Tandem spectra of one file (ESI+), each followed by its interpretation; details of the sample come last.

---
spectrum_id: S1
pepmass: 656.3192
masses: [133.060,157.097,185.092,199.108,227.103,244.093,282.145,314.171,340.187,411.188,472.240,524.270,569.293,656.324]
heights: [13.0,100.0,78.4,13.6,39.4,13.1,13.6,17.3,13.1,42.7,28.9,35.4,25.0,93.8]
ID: Tentatively CCC(C)C(NC(=O)C(CCC(=O)O)NC(=O)C1CCCN1C(=O)C1CCCN1C(=O)C(N)CO)C(=O)NC(CC(N)=O)C(=O)O or a related isomer (C28H45N7O11, [M+H]+). Class: Polypeptides. RT 3.5 min.
Candidates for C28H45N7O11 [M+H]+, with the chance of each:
- CCC(C)C(NC(=O)C(CCC(=O)O)NC(=O)C1CCCN1C(=O)C1CCCN1C(=O)C(N)CO)C(=O)NC(CC(N)=O)C(=O)O 0.28
- not listed 0.72
Peak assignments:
- 133.060 C4H9N2O3+
- 157.097 C7H13N2O2+
- 185.092 C8H13N2O3+
- 199.108 C9H15N2O3+
- 569.293 C25H41N6O9+ loss of C3H5NO2
- 656.324 C28H46N7O11+ (precursor)

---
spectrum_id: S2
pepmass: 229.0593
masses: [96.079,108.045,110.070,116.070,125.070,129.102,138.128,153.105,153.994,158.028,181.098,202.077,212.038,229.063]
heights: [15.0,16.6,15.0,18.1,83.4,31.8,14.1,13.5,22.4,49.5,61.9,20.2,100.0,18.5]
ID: Small ions: 116.070 C5H10NO2+. Formula: undetermined. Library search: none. RT 3.5 min.

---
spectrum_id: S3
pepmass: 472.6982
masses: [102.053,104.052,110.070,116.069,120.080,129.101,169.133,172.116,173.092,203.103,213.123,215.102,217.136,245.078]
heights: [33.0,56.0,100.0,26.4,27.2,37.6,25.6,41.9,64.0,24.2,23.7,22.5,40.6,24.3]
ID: Small ions: 116.069 C5H10NO2+, 102.053 C4H8NO2+. Formula: undetermined. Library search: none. RT 3.8 min.

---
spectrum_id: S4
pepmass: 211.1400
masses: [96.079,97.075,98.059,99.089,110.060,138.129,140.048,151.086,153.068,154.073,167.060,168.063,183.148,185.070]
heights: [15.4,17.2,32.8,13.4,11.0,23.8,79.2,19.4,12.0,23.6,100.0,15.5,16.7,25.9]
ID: Small ions: 138.129 C9H16N+. Formula: undetermined. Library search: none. RT 3.8 min.

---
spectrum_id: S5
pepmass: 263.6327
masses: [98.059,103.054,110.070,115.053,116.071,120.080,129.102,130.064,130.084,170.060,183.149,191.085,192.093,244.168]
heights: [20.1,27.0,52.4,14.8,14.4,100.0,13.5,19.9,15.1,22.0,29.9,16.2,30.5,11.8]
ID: Formula: undetermined. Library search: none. RT 3.4 min.

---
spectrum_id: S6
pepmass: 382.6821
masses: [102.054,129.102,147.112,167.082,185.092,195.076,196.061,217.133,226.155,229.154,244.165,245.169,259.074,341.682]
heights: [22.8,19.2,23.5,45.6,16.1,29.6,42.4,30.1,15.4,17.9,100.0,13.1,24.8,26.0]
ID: Small ions: 102.054 C4H8NO2+. Formula: undetermined. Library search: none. RT 3.7 min.

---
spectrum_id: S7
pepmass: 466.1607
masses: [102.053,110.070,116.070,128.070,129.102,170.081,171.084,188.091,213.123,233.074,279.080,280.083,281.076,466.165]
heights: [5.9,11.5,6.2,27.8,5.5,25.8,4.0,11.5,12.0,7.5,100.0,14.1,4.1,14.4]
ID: Small ions: 116.070 C5H10NO2+, 102.053 C4H8NO2+. Ranked ion formulas (unconfirmed): C21H28N3O7S+ 0.10. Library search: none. RT 3.8 min.

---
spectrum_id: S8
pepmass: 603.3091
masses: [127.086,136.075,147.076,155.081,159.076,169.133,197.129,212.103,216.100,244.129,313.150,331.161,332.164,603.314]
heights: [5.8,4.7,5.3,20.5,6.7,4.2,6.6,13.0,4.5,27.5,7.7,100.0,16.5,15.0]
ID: Likely formula C29H42N6O8 ([M+H]+, ion C29H43N6O8+). RT 3.8 min.
Candidates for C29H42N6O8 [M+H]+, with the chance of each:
- CC(C)C(N)C(=O)N1CCCC1C(=O)NC(Cc1ccc(O)cc1)C(=O)N1CCCC1C(=O)NC(CCC(N)=O)C(=O)O 0.43
- not listed 0.57
Peak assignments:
- 127.086 C6H11N2O+
- 136.075 C8H10NO+
- 147.076 C5H11N2O3+
- 155.081 C7H11N2O2+
- 159.076 C6H11N2O3+
- 169.133 C9H17N2O+
- 197.129 C10H17N2O2+
- 212.103 C9H14N3O3+
- 216.100 C13H14NO2+
- 603.314 C29H43N6O8+ (precursor)

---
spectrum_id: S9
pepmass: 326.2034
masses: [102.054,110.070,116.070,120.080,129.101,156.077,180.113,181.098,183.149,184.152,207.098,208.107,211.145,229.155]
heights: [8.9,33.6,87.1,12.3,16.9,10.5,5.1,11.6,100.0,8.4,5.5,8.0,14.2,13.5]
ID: Likely formula C16H27N3O4 ([M+H]+, ion C16H28N3O4+). RT 3.7 min.
Peak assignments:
- 102.054 C4H8NO2+
- 110.070 C5H8N3+
- 116.070 C5H10NO2+
- 129.101 C6H13N2O+ loss of C10H15NO3
- 180.113 C9H14N3O+ loss of C7H14O3
- 181.098 C9H13N2O2+ loss of C7H15NO2
- 183.149 C10H19N2O+ loss of C6H9NO3
- 208.107 C10H14N3O2+ loss of C6H14O2
- 211.145 C11H19N2O2+ loss of C5H9NO2
- 229.155 C11H21N2O3+ loss of C5H7NO

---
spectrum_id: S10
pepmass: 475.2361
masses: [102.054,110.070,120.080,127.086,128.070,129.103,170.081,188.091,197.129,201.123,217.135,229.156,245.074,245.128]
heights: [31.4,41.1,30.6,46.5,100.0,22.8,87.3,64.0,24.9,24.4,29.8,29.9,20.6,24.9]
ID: Likely formula C20H34N4O9 ([M+H]+, ion C20H35N4O9+). Class: Polypeptides. A better scan would help confirm this. RT 3.6 min.
Peak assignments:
- 102.054 C4H8NO2+
- 110.070 C5H8N3+
- 127.086 C6H11N2O+
- 128.070 C6H10NO2+
- 129.103 C6H13N2O+
- 170.081 C8H12NO3+
- 188.091 C8H14NO4+
- 197.129 C10H17N2O2+
- 201.123 C9H17N2O3+
- 217.135 C13H17N2O+
- 245.128 C14H17N2O2+

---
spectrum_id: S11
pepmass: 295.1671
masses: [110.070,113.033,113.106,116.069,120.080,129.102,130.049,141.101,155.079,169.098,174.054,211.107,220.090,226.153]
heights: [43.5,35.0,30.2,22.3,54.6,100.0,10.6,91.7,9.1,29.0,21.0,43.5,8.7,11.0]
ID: Small ions: 116.069 C5H10NO2+, 113.106 C6H13N2+. Formula: undetermined. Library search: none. RT 3.5 min.

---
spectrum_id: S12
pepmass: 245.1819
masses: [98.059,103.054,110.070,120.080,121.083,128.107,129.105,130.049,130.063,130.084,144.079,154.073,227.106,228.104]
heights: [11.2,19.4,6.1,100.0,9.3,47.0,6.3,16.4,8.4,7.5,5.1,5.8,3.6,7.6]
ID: Ranked ion formulas (unconfirmed): C12H25N2O3+ 0.16. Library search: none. RT 3.6 min.

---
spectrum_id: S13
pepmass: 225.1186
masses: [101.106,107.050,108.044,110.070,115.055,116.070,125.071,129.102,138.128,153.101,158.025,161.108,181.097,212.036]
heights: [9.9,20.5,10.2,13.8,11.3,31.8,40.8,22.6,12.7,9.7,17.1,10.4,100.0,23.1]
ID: Small ions: 138.128 C9H16N+, 116.070 C5H10NO2+, 101.106 C5H13N2+. Formula: undetermined. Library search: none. RT 3.5 min.

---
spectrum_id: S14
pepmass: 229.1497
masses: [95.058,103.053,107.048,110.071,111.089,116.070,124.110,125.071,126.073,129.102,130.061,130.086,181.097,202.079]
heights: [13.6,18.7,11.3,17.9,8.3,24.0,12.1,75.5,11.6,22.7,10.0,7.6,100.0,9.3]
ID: Formula: undetermined. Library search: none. RT 3.6 min.

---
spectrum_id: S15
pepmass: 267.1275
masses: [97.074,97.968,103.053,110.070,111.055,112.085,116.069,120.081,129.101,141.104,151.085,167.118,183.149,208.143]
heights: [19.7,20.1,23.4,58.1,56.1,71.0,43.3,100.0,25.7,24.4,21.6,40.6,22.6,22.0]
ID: Small ions: 116.069 C5H10NO2+. Formula: undetermined. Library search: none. RT 3.7 min.

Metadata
Source: Photorhabdus or Xenorhabdus
Instrument: impact
Preparation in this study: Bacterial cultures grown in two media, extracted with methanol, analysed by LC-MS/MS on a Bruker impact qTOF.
Method: Bruker impact qTOF LC-MS/MS
Extract: methanol
Material: bacterial culture extract
Data set: PhotoXeno Thai screen
Accession: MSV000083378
